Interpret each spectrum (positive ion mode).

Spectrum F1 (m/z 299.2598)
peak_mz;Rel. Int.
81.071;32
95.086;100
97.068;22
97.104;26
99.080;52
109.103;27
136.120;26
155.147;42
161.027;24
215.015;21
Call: Best ion formula, uncertain: C18H35O3+. Some main peaks are unassigned, so the spectrum may be mixed. RT = 4.9 min

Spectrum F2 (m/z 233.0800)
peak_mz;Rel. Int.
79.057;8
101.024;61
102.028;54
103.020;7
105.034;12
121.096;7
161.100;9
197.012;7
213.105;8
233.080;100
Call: Best ion formula, uncertain: C11H14NaO4+. This scan alone may not settle the call. RT = 4.9 min

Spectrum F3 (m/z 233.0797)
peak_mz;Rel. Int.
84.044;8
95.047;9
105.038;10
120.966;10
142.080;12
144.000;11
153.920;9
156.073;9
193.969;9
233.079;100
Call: Best ion formula, uncertain: C11H14NaO4+. This scan alone may not settle the call. RT = 4.8 min

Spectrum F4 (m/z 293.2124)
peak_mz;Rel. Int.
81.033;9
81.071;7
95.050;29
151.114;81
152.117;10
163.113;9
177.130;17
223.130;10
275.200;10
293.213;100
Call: Composition C18H29O3+; not identified further. This scan alone may not settle the call. RT = 4.9 min

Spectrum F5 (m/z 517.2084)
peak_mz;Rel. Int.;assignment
105.034;16;C7H5O+
113.060;4;
149.061;100;C9H9O2+
150.064;11;
193.087;14;C11H13O3+
351.144;4;
Call: Best ion formula, uncertain: C27H33O10+. Likely class: Benzene and substituted derivatives. Estimated probability 0.90. RT = 5.1 min.
Candidates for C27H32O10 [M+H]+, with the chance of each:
O=C(CCCC(=O)OCCOCCOC(=O)c1ccccc1)OCCOCCOC(=O)c1ccccc1 (in silico): 15%
CC(C)(C(=O)OCCOCCOC(=O)c1ccccc1)C(=O)OCCOCCOC(=O)c1ccccc1 (in silico): 3%
none of these: 82%

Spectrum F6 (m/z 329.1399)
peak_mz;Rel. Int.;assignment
83.086;11;C6H11+
91.053;17;
105.035;19;C7H5O+
119.050;47;C8H7O+
140.985;6;
149.060;100;C9H9O2+
163.075;41;C10H11O2+
164.086;6;
169.126;6;
203.061;7;
Call: Likely formula C19H20O5 ([M+H]+, ion C19H21O5+). Estimated probability 0.76. RT = 5.0 min

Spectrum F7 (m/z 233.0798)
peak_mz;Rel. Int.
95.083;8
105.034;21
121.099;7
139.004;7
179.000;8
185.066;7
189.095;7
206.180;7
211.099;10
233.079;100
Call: Best ion formula, uncertain: C11H14NaO4+. This scan alone may not settle the call. RT = 4.9 min

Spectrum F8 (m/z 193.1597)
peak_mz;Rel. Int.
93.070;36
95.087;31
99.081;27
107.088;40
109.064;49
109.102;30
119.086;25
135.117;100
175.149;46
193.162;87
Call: Precursor loses H2O to 175.149. Small ions: 135.117 C10H15+, 119.086 C9H11+, 109.102 C8H13+, 95.087 C7H11+, 93.070 C7H9+. RT = 5.1 min

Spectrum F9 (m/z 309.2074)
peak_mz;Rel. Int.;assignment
81.068;9;
94.860;6;
99.080;12;
123.044;10;C7H7O2+
151.081;6;
165.089;7;
179.108;6;C11H15O2+
193.123;100;C12H17O2+
194.127;31;
291.195;15;C18H27O3+ (loss of H2O)
Call: Best ion formula, uncertain: C18H29O4+. Estimated probability 0.65. RT = 5.1 min

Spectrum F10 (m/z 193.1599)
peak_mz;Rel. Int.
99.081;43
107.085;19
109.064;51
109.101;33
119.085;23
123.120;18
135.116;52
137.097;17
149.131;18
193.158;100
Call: Best ion formula, uncertain: C13H21O+. RT = 5.1 min

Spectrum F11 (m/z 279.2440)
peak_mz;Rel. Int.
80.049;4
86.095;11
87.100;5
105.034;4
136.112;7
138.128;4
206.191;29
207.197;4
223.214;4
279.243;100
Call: Small ions: 138.128 C9H16N+, 136.112 C9H14N+, 80.049 C5H6N+. RT = 4.9 min

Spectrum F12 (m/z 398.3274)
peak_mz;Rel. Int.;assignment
85.028;57;C4H5O2+
86.033;7;
109.100;4;
149.094;3;
178.094;3;
339.250;8;
365.777;3;
382.257;3;
396.281;6;
398.328;100;C23H44NO4+ (precursor)
Call: Best ion formula, uncertain: C23H44NO4+. Likely class: Fatty Acyls. Estimated probability 0.83. RT = 5.0 min

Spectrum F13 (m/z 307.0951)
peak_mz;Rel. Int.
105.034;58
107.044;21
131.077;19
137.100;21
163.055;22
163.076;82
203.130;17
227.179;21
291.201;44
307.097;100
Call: No annotation. RT = 5.1 min

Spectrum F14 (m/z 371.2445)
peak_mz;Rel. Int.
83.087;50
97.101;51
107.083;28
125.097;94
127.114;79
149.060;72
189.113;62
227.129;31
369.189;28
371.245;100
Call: Best ion formula, uncertain: C20H35O6+. This scan alone may not settle the call. RT = 4.8 min

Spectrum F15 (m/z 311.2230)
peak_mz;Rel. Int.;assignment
105.034;28;C7H5O+
107.084;14;
149.061;22;C9H9O2+
165.118;18;
189.115;14;
193.143;16;
247.208;16;
291.215;16;
293.213;100;C18H29O3+ (loss of H2O)
294.217;23;
Call: Best ion formula, uncertain: C18H31O4+. Estimated probability 0.83. RT = 5.0 min

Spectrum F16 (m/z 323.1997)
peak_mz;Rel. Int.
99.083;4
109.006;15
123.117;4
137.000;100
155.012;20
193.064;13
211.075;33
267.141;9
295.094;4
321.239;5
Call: Ranked ion formulas (unconfirmed): C15H32O5P+, score 0.18. RT = 5.1 min

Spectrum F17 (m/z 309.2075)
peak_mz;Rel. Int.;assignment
81.070;17;C6H9+
95.084;19;
105.034;22;C7H5O+
153.092;16;C9H13O2+
163.076;38;C10H11O2+
165.092;100;C10H13O2+
171.108;15;
179.106;18;
291.198;78;C18H27O3+ (loss of H2O)
292.202;19;
Call: Best ion formula, uncertain: C18H29O4+. This scan alone may not settle the call. Estimated probability 0.86. RT = 5.1 min

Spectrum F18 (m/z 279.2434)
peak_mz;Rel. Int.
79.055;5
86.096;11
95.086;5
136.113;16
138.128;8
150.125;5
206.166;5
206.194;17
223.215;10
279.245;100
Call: Small ions: 138.128 C9H16N+, 136.113 C9H14N+, 95.086 C7H11+, 86.096 C5H12N+, 79.055 C6H7+. Commonly read as 86.096 (leucine or isoleucine immonium), though other structures fit. RT = 4.9 min

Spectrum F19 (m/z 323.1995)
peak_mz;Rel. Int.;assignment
109.005;16;C2H6O3P+
137.000;100;C3H6O4P+
155.012;9;
211.074;20;C7H16O5P+
267.136;5;C11H24O5P+ (loss of C4H8)
Call: Likely butyl 3-dibutoxyphosphorylpropanoate, CCCCOC(=O)CCP(=O)(OCCCC)OCCCC (C15H31O5P, [M+H]+). Likely class: Organic phosphonic acids and derivatives. Estimated probability 0.72. RT = 5.1 min.
Candidates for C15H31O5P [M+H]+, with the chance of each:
butyl 3-dibutoxyphosphorylpropanoate, CCCCOC(=O)CCP(=O)(OCCCC)OCCCC: 72%
none of these: 28%

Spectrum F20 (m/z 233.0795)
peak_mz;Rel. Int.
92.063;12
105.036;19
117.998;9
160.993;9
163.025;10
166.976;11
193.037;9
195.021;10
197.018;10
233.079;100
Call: Best ion formula, uncertain: C11H14NaO4+. This scan alone may not settle the call. RT = 5.0 min

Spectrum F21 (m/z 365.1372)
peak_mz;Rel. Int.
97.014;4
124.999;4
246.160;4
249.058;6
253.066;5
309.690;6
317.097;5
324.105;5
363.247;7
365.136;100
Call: Best ion formula, uncertain: C20H22NaO5+. This scan alone may not settle the call. RT = 5.0 min

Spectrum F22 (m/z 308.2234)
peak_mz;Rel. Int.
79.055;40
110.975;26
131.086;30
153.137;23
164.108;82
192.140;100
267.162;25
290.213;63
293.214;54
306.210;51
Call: Likely formula C18H29NO3 ([M+H]+, ion C18H30NO3+). RT = 5.0 min

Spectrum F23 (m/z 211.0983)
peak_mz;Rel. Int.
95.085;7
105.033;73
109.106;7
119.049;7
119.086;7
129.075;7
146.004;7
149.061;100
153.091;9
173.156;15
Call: Small ions: 119.086 C9H11+, 95.085 C7H11+. RT = 4.8 min

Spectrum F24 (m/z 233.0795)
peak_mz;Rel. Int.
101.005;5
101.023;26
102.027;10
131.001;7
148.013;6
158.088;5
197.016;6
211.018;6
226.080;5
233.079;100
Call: Best ion formula, uncertain: C11H14NaO4+. This scan alone may not settle the call. RT = 5.0 min

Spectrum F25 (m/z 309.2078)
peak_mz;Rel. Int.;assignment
79.055;11;C6H7+
99.081;18;C6H11O+
123.043;19;
153.091;14;C9H13O2+
165.093;30;
171.087;8;
193.123;100;C12H17O2+
194.125;17;
291.195;35;C18H27O3+ (loss of H2O)
293.212;9;
Call: Best ion formula, uncertain: C18H29O4+. Estimated probability 0.59. RT = 5.1 min

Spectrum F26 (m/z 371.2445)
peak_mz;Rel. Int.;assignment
81.070;7;C6H9+
83.085;9;C6H11+
97.101;18;C7H13+
125.097;46;C8H13O+
127.112;39;C8H15O+
149.061;23;C9H9O2+
171.102;24;C9H15O3+
189.114;45;C9H17O4+
227.128;8;C12H19O4+
371.244;100;C20H35O6+ (precursor)
Call: Best ion formula, uncertain: C20H35O6+. This scan alone may not settle the call. Estimated probability 0.74. RT = 4.8 min

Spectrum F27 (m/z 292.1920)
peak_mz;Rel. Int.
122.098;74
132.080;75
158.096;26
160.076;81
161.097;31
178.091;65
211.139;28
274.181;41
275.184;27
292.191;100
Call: Likely formula C17H25NO3 ([M+H]+, ion C17H26NO3+). Some main peaks are unassigned, so the spectrum may be mixed. RT = 4.8 min

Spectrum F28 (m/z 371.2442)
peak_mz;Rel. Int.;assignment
83.085;19;C6H11+
97.101;23;C7H13+
109.102;11;C8H13+
125.097;48;C8H13O+
127.112;59;C8H15O+
149.060;42;C9H9O2+
171.103;30;C9H15O3+
189.115;57;
227.127;20;C12H19O4+
371.243;100;C20H35O6+ (precursor)
Call: Best ion formula, uncertain: C20H35O6+. This scan alone may not settle the call. Estimated probability 0.72. RT = 4.8 min

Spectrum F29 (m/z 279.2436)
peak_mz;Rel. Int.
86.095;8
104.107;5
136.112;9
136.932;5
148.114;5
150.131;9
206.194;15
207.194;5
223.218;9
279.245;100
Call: Small ions: 104.107 C5H14NO+. Commonly read as 104.107 (choline), though other structures fit. RT = 4.9 min

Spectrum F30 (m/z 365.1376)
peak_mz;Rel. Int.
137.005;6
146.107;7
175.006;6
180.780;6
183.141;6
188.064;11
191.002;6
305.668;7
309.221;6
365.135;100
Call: Best ion formula, uncertain: C20H22NaO5+. This scan alone may not settle the call. RT = 4.9 min

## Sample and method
Organism or sample type: Homo sapiens
Acquired on: maXis
Clinical group: born by C-section
Extract: 90% EtOH
Treatment: antibiotic use within <1 week
Material: stool
Study: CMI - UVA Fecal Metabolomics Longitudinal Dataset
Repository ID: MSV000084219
